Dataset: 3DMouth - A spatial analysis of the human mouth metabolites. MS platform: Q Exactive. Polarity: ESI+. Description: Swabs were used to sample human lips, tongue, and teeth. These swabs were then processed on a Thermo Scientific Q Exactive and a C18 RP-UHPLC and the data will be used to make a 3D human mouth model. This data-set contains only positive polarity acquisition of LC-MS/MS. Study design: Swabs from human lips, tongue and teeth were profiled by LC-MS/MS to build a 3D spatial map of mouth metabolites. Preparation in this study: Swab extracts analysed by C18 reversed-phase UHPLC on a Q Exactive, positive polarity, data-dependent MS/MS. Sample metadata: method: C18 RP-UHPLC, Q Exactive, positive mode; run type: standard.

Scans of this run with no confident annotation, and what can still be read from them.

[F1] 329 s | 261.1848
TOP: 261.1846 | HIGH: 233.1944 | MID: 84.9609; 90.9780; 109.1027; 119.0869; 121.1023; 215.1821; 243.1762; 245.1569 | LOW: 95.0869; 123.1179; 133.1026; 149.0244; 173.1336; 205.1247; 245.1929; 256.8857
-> Precursor loses H2O to 243.1762. Best ion formula, uncertain: C17H25O2+.

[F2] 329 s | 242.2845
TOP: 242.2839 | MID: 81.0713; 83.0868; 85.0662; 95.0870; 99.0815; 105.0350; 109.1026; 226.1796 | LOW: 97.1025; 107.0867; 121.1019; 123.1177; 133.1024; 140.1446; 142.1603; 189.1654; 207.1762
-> Best ion formula, uncertain: C16H36N+.

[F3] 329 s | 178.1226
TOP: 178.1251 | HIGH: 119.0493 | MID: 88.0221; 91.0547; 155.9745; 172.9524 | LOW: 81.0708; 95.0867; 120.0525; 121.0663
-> Precursor loses C3H9N to 119.0493. Small ions: 91.0547 C7H7+. Often a marker: 91.0547 (benzyl or tropylium); isomers are possible. Tentative formulas, best first: C11H16NO+ 0.49.
